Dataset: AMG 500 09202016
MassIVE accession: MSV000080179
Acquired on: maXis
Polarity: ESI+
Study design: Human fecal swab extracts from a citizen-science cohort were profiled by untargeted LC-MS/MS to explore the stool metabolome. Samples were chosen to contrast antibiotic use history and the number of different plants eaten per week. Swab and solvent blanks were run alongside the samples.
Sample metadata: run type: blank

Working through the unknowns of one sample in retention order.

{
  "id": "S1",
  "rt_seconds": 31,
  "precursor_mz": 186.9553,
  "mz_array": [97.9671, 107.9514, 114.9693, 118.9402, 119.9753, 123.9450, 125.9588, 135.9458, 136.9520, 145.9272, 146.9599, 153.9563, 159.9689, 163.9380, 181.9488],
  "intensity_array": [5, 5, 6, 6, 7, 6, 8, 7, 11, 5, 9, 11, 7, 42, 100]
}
Likely inorganic or metal-containing ion.

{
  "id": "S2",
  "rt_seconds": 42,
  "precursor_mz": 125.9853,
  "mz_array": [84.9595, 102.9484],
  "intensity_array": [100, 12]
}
Likely inorganic or metal-containing ion.

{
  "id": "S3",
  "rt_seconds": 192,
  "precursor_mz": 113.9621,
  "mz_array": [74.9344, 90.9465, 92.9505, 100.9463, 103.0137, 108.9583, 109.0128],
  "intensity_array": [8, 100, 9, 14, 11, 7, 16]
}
Likely inorganic or metal-containing ion.

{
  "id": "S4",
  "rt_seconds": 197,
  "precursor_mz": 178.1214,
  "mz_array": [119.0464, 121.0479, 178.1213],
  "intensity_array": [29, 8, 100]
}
Ion formula probably C11H16NO+. A better scan would help confirm this.

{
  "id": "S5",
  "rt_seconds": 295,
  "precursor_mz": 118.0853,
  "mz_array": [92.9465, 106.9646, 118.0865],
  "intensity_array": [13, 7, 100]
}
Ion formula probably C5H12NO2+. A better scan would help confirm this.

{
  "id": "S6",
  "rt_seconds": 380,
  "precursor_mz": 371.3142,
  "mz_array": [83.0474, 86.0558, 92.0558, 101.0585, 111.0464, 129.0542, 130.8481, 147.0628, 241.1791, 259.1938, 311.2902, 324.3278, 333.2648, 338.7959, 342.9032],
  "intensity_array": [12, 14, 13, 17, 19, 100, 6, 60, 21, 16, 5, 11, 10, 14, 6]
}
The ion is C22H43O4+. A better scan would help confirm this.

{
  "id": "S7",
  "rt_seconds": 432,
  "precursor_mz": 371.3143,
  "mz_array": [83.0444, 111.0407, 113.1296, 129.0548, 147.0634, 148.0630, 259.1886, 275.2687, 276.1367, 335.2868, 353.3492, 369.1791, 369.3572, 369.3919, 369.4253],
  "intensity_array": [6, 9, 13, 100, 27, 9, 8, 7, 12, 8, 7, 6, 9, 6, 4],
  "ann": ["", "", "", "C6H9O3+", "", "", "C14H27O4+", "", "", "", "", "", "", "", ""]
}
Ion C22H43O4+, likely [M+H]+ of C22H42O4; structure open. Class: Fatty Acyls. A better scan would help confirm this.
Possible structures for C22H42O4 [M+H]+ (probability): 2-(2-hydroxyethoxy)ethyl (Z)-octadec-9-enoate, CCCCCCCCC=CCCCCCCCC(=O)OCCOCCO, p=0.45; not listed, p=0.55

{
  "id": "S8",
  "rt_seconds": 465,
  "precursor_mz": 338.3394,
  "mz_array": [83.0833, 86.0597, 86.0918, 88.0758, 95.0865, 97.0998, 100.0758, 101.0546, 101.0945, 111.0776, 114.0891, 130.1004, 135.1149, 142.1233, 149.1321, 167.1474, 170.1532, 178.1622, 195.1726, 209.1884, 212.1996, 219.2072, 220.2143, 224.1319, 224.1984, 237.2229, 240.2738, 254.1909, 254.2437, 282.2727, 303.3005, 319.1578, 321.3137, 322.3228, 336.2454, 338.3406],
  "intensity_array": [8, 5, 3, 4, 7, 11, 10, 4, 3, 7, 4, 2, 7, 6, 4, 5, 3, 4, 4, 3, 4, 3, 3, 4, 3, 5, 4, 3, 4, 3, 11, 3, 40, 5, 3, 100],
  "ann": ["", "C4H8NO+", "", "C4H10NO+", "", "", "C5H10NO+", "", "", "", "", "", "", "C8H16NO+", "C11H17+", "", "C10H20NO+", "", "", "C14H25O+", "C13H26NO+", "", "", "", "", "", "", "", "", "", "", "", "C22H41O+", "", "", "C22H44NO+ (precursor)"]
}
Ion C22H44NO+, likely [M+H]+ of C22H43NO; structure open. A better scan would help confirm this.

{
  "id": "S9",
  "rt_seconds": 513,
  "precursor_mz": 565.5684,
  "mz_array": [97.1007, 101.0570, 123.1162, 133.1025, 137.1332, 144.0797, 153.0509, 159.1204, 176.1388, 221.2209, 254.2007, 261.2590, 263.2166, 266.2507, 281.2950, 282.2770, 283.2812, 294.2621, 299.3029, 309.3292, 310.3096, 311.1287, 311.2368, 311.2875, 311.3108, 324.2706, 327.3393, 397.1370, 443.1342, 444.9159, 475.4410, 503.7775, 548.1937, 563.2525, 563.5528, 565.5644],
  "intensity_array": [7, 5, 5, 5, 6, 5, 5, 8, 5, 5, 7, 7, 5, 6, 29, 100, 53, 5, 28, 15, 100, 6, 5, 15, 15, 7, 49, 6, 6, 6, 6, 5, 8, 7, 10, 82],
  "ann": ["C7H13+", "", "C9H15+", "", "C10H17+", "", "", "", "", "", "", "C19H33+", "", "", "C18H37N2+", "C18H36NO+", "", "", "", "", "C20H40NO+", "", "", "", "", "", "", "", "", "", "", "", "", "", "", "C36H73N2O2+ (precursor)"]
}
Ion formula probably C36H73N2O2+.
Possible structures for C36H72N2O2 [M+H]+ (probability): N-[2-(hexadecanoylamino)ethyl]octadecanamide, CCCCCCCCCCCCCCCCCC(=O)NCCNC(=O)CCCCCCCCCCCCCCC, p=0.35; N-[4-(hexadecanoylamino)butyl]hexadecanamide, CCCCCCCCCCCCCCCC(=O)NCCCCNC(=O)CCCCCCCCCCCCCCC, p=0.08; not listed, p=0.57

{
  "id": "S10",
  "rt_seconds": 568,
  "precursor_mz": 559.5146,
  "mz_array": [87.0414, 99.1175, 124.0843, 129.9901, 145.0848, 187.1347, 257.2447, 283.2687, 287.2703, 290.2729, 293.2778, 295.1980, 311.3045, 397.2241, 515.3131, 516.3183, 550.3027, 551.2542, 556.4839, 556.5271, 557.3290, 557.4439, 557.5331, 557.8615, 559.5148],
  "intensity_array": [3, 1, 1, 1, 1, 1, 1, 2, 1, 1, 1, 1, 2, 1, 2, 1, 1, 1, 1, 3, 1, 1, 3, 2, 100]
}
Ion formula probably C34H68N2NaO2+. Another ion of the same compound would help confirm this.

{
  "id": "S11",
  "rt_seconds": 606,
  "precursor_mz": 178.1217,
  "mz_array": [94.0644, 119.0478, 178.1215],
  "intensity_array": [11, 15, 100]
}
The ion is C11H16NO+. A better scan would help confirm this.

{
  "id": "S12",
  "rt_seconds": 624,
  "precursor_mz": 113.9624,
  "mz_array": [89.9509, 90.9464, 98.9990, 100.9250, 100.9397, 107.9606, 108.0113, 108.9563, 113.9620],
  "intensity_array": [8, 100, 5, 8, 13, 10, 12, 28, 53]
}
Reads as iron adduct ion (FeC2H4NO+). A better scan would help confirm this.

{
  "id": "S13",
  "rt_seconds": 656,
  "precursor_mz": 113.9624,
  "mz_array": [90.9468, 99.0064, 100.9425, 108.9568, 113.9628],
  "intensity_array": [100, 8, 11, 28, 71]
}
Reads as iron adduct ion (FeC2H4NO+). A better scan would help confirm this.
